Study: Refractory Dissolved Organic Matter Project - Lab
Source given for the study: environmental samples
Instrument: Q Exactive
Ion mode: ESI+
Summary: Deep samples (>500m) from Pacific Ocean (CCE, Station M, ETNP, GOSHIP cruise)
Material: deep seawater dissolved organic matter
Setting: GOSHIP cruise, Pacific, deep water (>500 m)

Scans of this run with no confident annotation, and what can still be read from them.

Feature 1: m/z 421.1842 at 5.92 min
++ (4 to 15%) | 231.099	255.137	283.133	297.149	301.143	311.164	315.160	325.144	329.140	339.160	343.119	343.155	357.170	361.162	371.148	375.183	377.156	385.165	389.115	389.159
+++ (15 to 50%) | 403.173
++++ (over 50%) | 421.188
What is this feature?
Losses from the precursor: H2O to 403.173, C2H4O2 to 361.162. No confident formula. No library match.

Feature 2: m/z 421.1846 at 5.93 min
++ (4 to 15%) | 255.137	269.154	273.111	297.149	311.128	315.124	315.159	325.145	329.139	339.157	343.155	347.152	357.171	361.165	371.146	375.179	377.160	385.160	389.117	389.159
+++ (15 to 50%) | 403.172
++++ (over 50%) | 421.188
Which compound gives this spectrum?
Losses from the precursor: H2O to 403.172, CH2O2 to 375.179. No confident formula. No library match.

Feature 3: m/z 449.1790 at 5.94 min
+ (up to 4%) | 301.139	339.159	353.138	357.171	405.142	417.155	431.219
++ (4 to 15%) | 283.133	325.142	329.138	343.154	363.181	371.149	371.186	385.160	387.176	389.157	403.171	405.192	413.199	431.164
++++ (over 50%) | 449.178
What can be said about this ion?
Ion formula C23H29O9+; adduct and structure open. A better scan would help confirm this.

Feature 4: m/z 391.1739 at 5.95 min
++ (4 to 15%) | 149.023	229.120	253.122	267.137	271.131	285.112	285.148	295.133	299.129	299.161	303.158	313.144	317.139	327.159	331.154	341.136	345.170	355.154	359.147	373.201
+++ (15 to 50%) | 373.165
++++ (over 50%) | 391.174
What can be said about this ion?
Ion formula C21H27O7+; adduct and structure open. A better scan would help confirm this.

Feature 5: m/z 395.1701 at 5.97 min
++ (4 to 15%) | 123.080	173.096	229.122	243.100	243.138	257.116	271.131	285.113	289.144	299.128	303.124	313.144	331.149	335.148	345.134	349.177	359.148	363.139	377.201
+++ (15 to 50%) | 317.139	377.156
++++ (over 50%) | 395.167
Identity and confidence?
Best ion formula, uncertain: C20H27O8+. A better scan would help confirm this.

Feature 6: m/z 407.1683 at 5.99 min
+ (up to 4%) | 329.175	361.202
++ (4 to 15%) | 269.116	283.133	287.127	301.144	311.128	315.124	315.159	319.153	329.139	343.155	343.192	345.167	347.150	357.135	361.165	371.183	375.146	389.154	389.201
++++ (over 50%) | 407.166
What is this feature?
Ion formula C21H27O8+; adduct and structure open. A better scan would help confirm this.

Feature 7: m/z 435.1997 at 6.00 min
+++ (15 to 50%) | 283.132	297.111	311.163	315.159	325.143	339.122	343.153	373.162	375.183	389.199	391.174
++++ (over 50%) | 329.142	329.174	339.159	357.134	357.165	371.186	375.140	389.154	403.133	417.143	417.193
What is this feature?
Best ion formula, uncertain: C23H31O8+.

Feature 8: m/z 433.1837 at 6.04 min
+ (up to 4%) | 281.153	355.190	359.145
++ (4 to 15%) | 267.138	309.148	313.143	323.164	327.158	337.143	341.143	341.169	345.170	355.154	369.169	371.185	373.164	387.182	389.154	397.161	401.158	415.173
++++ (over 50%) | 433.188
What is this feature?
Losses from the precursor: H2O to 415.173, 2 H2O to 397.161. No confident formula. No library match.

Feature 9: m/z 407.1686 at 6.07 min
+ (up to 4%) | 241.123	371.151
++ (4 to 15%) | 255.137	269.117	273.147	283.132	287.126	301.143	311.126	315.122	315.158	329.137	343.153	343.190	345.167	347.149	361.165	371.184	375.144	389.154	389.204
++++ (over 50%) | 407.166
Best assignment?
Ion C21H27O8+, likely [M+H]+ of C21H26O8; structure open.
Peaks: 407.166 C21H27O8+ (precursor); 345.167 C20H25O5+ loss of CH2O3; 343.153 C20H23O5+ loss of CH2O2 + H2O; 329.137 C19H21O5+ loss of C2H6O3; 315.158 C19H23O4+ loss of C2H4O4; 315.122 C18H19O5+ loss of C3H8O3; 311.126 C19H19O4+ loss of C2H8O4; 301.143 C18H21O4+; 287.126 C17H19O4+; 283.132 C18H19O3+; 273.147 C17H21O3+; 269.117 C17H17O3+; 255.137 C17H19O2+

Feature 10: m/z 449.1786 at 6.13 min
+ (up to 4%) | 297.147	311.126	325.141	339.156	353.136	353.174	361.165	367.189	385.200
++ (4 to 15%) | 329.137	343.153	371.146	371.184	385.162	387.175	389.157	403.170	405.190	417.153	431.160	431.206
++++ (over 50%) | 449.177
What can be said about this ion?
Ion formula C23H29O9+; adduct and structure open. A better scan would help confirm this.
Peaks: 449.177 C23H29O9+ (precursor); 417.153 C22H25O8+ loss of CH4O; 405.190 C22H29O7+ loss of CO2; 389.157 C21H25O7+ loss of C2H4O2; 385.162 C22H25O6+ loss of CH2O2 + H2O; 371.184 C22H27O5+ loss of CH2O4; 371.146 C21H23O6+ loss of C2H6O3; 353.174 C22H25O4+ loss of CH4O5; 353.136 C21H21O5+ loss of C2H8O4; 343.153 C20H23O5+; 339.156 C21H23O4+; 329.137 C19H21O5+; 325.141 C20H21O4+; 311.126 C19H19O4+; 297.147 C19H21O3+

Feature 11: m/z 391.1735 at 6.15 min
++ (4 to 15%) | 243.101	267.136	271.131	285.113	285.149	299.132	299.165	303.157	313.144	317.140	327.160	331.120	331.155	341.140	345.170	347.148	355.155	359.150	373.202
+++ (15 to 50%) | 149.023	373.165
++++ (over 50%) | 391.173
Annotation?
Ion formula C21H27O7+; adduct and structure open. A better scan would help confirm this.

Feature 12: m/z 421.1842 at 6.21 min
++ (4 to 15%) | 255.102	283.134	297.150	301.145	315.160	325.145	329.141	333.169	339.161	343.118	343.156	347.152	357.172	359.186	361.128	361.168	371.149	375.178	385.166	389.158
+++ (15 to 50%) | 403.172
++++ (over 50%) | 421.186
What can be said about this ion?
Losses from the precursor: H2O to 403.172, CH4O to 389.158, CH2O2 to 375.178. No confident formula. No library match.

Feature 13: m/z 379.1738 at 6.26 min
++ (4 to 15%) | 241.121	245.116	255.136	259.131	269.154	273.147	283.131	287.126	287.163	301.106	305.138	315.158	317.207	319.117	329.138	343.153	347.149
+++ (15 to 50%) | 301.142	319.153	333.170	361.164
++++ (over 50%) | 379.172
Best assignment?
Ion C20H27O7+, likely [M+H]+ of C20H26O7; structure open.
Peaks: 379.172 C20H27O7+ (precursor); 361.164 C20H25O6+ loss of H2O; 343.153 C20H23O5+ loss of 2 H2O; 319.153 C18H23O5+ loss of C2H4O2; 315.158 C19H23O4+ loss of CH2O2 + H2O; 301.142 C18H21O4+ loss of C2H6O3; 301.106 C17H17O5+ loss of C3H10O2; 287.163 C18H23O3+ loss of C2H4O4; 287.126 C17H19O4+ loss of C3H8O3; 283.131 C18H19O3+ loss of C2H8O4; 273.147 C17H21O3+; 259.131 C16H19O3+; 255.136 C17H19O2+; 245.116 C15H17O3+; 241.121 C16H17O2+

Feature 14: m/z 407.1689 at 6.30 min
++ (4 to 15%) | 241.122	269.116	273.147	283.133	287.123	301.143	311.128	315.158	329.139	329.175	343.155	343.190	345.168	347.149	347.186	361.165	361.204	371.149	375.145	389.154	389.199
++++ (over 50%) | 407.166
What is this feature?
Ion formula C21H27O8+; adduct and structure open. A better scan would help confirm this.

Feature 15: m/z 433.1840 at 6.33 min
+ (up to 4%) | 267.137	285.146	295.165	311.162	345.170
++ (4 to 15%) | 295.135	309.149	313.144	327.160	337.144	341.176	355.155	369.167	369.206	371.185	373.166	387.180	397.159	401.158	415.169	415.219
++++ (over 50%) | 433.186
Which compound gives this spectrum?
Ion formula C23H29O8+; adduct and structure open. A better scan would help confirm this.

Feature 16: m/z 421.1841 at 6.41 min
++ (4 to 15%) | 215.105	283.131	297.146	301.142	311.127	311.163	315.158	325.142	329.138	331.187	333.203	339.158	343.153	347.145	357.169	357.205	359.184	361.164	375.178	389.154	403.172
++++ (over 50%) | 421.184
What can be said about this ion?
Ion C22H29O8+, likely [M+H]+ of C22H28O8; structure open.
Peaks: 421.184 C22H29O8+ (precursor); 403.172 C22H27O7+ loss of H2O; 375.178 C21H27O6+ loss of CH2O2; 361.164 C20H25O6+ loss of C2H4O2; 359.184 C21H27O5+ loss of CH2O3; 343.153 C20H23O5+ loss of C2H6O3; 339.158 C21H23O4+ loss of CH6O4; 331.187 C20H27O4+ loss of C2H2O4; 325.142 C20H21O4+ loss of C2H8O4; 315.158 C19H23O4+; 311.163 C20H23O3+; 311.127 C19H19O4+; 301.142 C18H21O4+; 297.146 C19H21O3+; 283.131 C18H19O3+; 215.105 C14H15O2+

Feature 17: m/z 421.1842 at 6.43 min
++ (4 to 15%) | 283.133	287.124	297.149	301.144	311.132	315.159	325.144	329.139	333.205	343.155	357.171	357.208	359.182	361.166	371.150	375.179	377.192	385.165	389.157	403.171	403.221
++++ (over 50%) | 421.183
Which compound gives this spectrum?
Ion formula C22H29O8+; adduct and structure open. A better scan would help confirm this.

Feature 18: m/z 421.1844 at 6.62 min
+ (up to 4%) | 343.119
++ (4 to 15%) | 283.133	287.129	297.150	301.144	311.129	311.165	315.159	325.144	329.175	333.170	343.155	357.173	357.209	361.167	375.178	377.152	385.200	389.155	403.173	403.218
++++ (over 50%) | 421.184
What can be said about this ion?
Ion formula C22H29O8+; adduct and structure open. A better scan would help confirm this.

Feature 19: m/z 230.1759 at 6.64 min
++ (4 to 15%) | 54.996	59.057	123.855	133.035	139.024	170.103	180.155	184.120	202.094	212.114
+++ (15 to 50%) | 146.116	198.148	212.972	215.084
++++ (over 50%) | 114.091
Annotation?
Fragments with one fitting formula: 114.091 C6H12NO+. No confident formula. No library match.

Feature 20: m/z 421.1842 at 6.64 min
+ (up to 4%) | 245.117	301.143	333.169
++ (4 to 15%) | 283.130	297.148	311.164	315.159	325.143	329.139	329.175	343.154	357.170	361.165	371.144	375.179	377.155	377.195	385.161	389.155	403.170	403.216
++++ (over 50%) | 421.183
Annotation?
Ion formula C22H29O8+; adduct and structure open. A better scan would help confirm this.

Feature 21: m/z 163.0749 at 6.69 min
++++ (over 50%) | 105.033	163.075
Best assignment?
Ion C10H11O2+, likely [M+H]+ of C10H10O2; structure open. A better scan would help confirm this.
Peaks: 163.075 C10H11O2+ (precursor); 105.033 C7H5O+ loss of C3H6O
Structure candidates for C10H10O2 [M+H]+, most likely first: Allyl benzoate, C=CCOC(=O)c1ccccc1 (0.31); 1-hexa-1,3,5-triynoxybutan-2-ol, C#CC#CC#COCC(O)CC (0.13); Benzoylacetone, CC(=O)CC(=O)c1ccccc1 (0.13); none of these (0.43)

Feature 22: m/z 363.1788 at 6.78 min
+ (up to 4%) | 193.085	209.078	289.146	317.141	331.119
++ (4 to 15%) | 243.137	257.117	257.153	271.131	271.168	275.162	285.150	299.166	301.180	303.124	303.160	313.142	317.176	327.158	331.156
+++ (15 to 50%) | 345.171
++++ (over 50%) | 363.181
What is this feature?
Losses from the precursor: 2 H2O to 327.158. No confident formula. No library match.
